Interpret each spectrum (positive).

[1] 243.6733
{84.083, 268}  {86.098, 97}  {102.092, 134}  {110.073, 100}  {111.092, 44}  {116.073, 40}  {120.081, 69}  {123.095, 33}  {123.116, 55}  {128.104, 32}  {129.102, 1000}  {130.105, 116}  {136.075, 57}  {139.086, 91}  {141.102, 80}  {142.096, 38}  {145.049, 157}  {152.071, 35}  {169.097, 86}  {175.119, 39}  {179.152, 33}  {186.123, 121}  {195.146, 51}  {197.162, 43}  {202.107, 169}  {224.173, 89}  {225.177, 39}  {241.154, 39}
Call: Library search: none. No confident formula. RT = 3.9 min

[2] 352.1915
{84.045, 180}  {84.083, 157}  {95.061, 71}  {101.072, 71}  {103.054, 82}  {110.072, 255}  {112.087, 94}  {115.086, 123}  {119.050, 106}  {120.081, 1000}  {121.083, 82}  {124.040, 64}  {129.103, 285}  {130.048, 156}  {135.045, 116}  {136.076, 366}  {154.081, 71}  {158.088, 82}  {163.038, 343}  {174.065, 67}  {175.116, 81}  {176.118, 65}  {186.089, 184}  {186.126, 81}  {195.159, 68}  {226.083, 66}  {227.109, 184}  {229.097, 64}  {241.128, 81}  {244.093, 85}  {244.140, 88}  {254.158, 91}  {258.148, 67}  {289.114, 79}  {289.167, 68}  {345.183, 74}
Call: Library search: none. No confident formula. Small ions: 115.086 C5H11N2O+, 103.054 C8H7+, 101.072 C4H9N2O+, 95.061 C5H7N2+, 84.045 C4H6NO+. RT = 3.9 min

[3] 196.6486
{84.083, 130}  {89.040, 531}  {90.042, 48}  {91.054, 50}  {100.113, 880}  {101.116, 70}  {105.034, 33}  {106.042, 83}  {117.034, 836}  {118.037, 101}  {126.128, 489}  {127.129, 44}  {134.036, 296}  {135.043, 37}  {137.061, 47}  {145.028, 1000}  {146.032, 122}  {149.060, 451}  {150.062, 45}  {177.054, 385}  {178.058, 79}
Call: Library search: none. No confident formula. RT = 4.0 min

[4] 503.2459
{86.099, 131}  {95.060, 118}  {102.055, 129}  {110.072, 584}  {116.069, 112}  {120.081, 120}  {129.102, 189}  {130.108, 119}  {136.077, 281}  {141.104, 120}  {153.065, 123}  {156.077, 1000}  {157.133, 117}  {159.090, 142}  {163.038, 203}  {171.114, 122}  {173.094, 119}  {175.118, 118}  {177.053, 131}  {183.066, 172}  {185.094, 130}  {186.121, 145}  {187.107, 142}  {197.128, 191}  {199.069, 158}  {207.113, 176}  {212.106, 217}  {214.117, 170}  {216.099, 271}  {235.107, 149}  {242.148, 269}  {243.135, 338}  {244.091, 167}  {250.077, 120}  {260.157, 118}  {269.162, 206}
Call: Ion C20H35N6O9+, likely [M+H]+ of C20H34N6O9; structure open. This scan alone may not settle the call. RT = 4.0 min.
Peaks: 95.060 C5H7N2+; 102.055 C4H8NO2+; 153.065 C7H9N2O2+; 156.077 C6H10N3O2+; 157.133 C8H17N2O+; 159.090 C10H11N2+; 171.114 C8H15N2O2+; 175.118 C6H15N4O2+; 187.107 C8H15N2O3+; 197.128 C10H17N2O2+; 207.113 C11H15N2O2+; 216.099 C8H14N3O4+; 235.107 C12H15N2O3+; 250.077 C6H12N5O6+; 269.162 C12H21N4O3+

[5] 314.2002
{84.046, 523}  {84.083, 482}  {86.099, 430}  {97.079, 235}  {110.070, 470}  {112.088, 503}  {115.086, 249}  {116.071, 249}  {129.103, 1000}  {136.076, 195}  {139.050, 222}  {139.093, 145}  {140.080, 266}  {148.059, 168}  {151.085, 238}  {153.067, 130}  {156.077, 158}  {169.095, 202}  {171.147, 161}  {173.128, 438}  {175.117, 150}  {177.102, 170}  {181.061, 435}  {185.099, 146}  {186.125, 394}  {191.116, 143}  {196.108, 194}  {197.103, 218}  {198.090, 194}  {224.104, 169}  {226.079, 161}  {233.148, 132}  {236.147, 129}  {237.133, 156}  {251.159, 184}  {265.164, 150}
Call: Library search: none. No confident formula. Small ions: 115.086 C5H11N2O+, 84.046 C4H6NO+. RT = 4.0 min

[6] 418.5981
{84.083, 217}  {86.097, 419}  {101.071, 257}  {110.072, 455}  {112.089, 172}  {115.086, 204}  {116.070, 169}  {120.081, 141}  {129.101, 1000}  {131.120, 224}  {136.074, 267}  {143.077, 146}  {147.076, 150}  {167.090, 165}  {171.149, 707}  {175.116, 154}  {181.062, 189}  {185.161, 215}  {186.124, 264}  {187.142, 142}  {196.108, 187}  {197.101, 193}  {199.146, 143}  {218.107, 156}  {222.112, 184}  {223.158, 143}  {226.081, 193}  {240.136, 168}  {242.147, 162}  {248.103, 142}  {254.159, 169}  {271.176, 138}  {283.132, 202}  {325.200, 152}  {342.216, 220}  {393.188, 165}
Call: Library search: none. No confident formula. Small ions: 116.070 C5H10NO2+, 115.086 C5H11N2O+, 101.071 C4H9N2O+, 86.097 C5H12N+. RT = 4.0 min

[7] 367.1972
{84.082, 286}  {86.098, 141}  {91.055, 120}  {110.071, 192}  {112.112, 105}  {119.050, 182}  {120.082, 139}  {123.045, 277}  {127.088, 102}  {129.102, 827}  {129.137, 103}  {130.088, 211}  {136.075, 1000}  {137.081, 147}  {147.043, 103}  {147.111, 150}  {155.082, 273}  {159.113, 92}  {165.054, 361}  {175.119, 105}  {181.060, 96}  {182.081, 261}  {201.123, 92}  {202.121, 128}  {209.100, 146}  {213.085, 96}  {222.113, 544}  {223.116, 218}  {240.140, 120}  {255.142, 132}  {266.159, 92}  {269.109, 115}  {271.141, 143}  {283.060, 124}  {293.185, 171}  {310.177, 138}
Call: Best ion formula, uncertain: C17H27N4O5+. RT = 4.0 min.
Peaks: 84.082 C5H10N+; 91.055 C7H7+; 110.071 C5H8N3+; 112.112 C7H14N+; 119.050 C8H7O+; 123.045 C7H7O2+; 136.075 C8H10NO+; 147.043 C9H7O2+; 147.111 C6H15N2O2+; 155.082 C7H11N2O2+; 159.113 C7H15N2O2+; 165.054 C9H9O3+; 175.119 C6H15N4O2+; 181.060 C8H9N2O3+; 182.081 C9H12NO3+; 201.123 C9H17N2O3+; 222.113 C12H16NO3+; 240.140 C16H18NO+; 271.141 C11H19N4O4+ loss of C6H8O; 293.185 C16H25N2O3+ loss of CH2N2O2; 310.177 C15H24N3O4+ loss of C2H3NO
Possible structures for C17H26N4O5 [M+H]+ (probability): 0.05 Lys-Gly-Tyr, NCCCCC(N)C(=O)NCC(=O)NC(Cc1ccc(O)cc1)C(=O)O; 0.05 Gly-Lys-Tyr, NCCCCC(NC(=O)CN)C(=O)NC(Cc1ccc(O)cc1)C(=O)O; 0.90 not listed

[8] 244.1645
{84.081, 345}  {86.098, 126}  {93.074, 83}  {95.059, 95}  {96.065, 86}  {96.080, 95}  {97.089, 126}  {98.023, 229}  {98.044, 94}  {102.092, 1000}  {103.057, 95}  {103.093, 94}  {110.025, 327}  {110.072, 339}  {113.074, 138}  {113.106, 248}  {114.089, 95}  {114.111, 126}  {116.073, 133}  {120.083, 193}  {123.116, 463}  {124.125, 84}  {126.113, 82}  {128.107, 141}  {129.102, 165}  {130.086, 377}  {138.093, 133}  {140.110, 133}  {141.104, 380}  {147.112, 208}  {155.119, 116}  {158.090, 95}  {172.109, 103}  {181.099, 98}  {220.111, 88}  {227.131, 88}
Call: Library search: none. Formula candidates: C11H22N3O3+ 0.30. Small ions: 147.112 C6H15N2O2+, 113.106 C6H13N2+, 84.081 C5H10N+. RT = 4.0 min

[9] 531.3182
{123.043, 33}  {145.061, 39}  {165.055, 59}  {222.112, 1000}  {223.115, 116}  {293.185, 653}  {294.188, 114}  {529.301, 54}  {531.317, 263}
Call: [M+H]+ of C28H42N4O6, probably Kukoamine A, O=C(CCc1ccc(O)c(O)c1)NCCCNCCCCNCCCNC(=O)CCc1ccc(O)c(O)c1. RT = 4.1 min.
Peaks: 165.055 C9H9O3+ from *C(=O)CCc1ccc(O)c(O)c1; 222.112 C12H16NO3+ from *CCCNC(=O)CCc1ccc(O)c(O)c1; 293.185 C16H25N2O3+ from *CCCCNCCCNC(=O)CCc1ccc(O)c(O)c1; 531.317 precursor
Possible structures for C28H42N4O6 [M+H]+ (probability): 0.79 Kukoamine A, O=C(CCc1ccc(O)c(O)c1)NCCCNCCCCNCCCNC(=O)CCc1ccc(O)c(O)c1; 0.14 Kukoamine B, NCCCN(CCCCNCCCNC(=O)CCc1ccc(O)c(O)c1)C(=O)CCc1ccc(O)c(O)c1; 0.07 not listed

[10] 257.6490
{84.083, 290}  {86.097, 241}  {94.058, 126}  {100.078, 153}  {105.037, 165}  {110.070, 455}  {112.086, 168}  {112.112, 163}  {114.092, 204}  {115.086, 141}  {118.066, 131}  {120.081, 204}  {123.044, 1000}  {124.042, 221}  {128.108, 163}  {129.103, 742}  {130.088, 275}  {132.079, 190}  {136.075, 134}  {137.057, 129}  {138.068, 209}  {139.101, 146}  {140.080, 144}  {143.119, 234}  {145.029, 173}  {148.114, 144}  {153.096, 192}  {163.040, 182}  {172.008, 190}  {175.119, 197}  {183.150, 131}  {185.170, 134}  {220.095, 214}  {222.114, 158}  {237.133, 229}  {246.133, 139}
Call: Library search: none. No confident formula. RT = 4.1 min

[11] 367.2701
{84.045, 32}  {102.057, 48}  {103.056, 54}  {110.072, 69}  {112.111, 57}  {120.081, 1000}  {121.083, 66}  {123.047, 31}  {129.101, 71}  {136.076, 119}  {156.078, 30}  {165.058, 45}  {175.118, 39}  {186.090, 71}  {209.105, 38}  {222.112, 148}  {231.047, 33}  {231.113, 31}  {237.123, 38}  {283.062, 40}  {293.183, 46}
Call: Best ion formula, uncertain: C19H35N4O3+. This scan alone may not settle the call. RT = 4.1 min.
Peaks: 110.072 C5H8N3+; 112.111 C7H14N+; 136.076 C8H10NO+; 222.112 C12H16NO3+; 293.183 C16H25N2O3+ loss of C3H10N2
Possible structures for C19H34N4O3 [M+H]+ (probability): 0.25 NCCCNCCCCNCCCNC(=O)CCc1ccc(O)c(O)c1; 0.75 not listed

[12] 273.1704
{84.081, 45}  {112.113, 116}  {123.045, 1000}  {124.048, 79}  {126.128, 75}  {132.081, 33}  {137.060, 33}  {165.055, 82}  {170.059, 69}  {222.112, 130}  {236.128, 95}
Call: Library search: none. No confident formula. Small ions: 126.128 C8H16N+, 112.113 C7H14N+. RT = 4.1 min

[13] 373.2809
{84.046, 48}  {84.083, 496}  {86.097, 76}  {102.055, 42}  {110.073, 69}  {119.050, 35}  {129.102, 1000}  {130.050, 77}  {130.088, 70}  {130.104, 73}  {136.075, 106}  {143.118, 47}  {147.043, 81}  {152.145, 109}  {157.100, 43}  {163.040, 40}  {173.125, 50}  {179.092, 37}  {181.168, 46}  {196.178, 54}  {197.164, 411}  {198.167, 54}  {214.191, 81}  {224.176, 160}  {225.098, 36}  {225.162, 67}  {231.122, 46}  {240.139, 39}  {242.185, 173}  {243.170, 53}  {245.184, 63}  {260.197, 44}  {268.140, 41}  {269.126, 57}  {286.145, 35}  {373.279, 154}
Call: [M+H]+ of C18H36N4O4; a weak lead is Leu-Lys-Leu, CC(C)CC(N)C(=O)NC(CCCCN)C(=O)NC(CC(C)C)C(=O)O or something close to it. RT = 4.1 min.
Peaks: 86.097 C5H12N+; 102.055 C4H8NO2+; 130.050 C5H8NO3+; 136.075 C8H10NO+; 143.118 C7H15N2O+; 147.043 C9H7O2+; 157.100 C12H13+; 197.164 C11H21N2O+; 214.191 C11H24N3O+; 224.176 C12H22N3O+; 242.185 C12H24N3O2+; 243.170 C12H23N2O3+; 245.184 C12H25N2O3+; 260.197 C12H26N3O3+; 373.279 precursor

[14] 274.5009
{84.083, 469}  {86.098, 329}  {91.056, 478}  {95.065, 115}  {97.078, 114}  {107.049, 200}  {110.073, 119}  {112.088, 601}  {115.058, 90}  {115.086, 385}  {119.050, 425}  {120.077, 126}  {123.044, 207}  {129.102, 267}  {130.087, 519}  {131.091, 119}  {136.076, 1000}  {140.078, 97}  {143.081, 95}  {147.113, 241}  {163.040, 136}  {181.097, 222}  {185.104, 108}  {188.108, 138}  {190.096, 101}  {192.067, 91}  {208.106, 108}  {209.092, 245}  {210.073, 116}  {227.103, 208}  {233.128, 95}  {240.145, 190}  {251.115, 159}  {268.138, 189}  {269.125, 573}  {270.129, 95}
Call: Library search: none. No confident formula. RT = 4.1 min

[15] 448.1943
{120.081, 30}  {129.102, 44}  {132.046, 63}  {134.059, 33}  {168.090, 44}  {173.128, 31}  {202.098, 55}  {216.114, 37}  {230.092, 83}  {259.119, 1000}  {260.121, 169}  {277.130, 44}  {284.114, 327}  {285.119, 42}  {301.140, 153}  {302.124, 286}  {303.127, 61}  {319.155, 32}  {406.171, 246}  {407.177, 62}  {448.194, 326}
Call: [M+H]+ of C19H25N7O6; best candidate, uncertain: NC1=NC2NCC(CNc3ccc(C(=O)NC(CCC(=O)O)C(=O)O)cc3)NC2C(=O)N1. Likely class: Carboxylic acids and derivatives. RT = 4.2 min.
Peaks: 132.046 C8H6NO+; 202.098 C11H12N3O+; 230.092 C12H12N3O2+; 277.130 C13H17N4O3+; 302.124 C14H16N5O3+; 406.171 C18H24N5O6+ loss of CH2N2; 448.194 precursor
Possible structures for C19H25N7O6 [M+H]+ (probability): 0.57 NC1=NC2NCC(CNc3ccc(C(=O)NC(CCC(=O)O)C(=O)O)cc3)NC2C(=O)N1; 0.43 not listed

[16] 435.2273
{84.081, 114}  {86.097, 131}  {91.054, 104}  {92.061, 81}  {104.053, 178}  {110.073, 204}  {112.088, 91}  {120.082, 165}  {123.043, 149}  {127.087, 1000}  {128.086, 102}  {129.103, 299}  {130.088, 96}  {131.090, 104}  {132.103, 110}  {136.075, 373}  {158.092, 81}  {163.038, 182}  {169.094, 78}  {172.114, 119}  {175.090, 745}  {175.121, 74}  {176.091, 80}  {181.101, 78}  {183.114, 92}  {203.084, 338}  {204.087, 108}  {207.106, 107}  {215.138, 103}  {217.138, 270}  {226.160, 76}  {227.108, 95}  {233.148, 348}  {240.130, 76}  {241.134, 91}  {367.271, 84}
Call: Ion C18H35N4O6S+, likely [M+H]+ of C18H34N4O6S; structure open. Likely class: Polypeptides. This scan alone may not settle the call. RT = 4.2 min.
Peaks: 84.081 C5H10N+; 86.097 C5H12N+; 91.054 C7H7+; 104.053 C4H10NS+; 127.087 C6H11N2O+; 131.090 C7H15S+; 132.103 C6H14NO2+; 136.075 C8H10NO+; 158.092 C6H12N3O2+; 172.114 C9H18NS+; 175.090 C7H15N2OS+; 175.121 C11H15N2+; 183.114 C9H15N2O2+; 207.106 C9H19O3S+; 215.138 C10H19N2O3+; 217.138 C10H21N2OS+; 233.148 C10H21N2O4+
Possible structures for C18H34N4O6S [M+H]+ (probability): 0.07 CSCCC(NC(=O)C(C)N)C(=O)NC(CC(C)C)C(=O)NC(C(=O)O)C(C)O (in silico); 0.03 CCC(C)C(NC(=O)C(CCSC)NC(=O)C(C)N)C(=O)NC(C(=O)O)C(C)O (in silico); 0.90 not listed

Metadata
Sample origin: Solanum tuberosum
Acquired on: maXis Impact
Preparation in this study: Potato samples processed by six cooking methods, extracted, 5 ul injected on C18 reversed-phase UHPLC, Bruker maXis Impact, positive-mode LC-MS/MS.
Sample metadata: method: C18 reversed-phase, positive polarity, maXis Impact; material: potato tuber; flesh color: Red; treatment: Baked; strain: Mountain Rose
Title: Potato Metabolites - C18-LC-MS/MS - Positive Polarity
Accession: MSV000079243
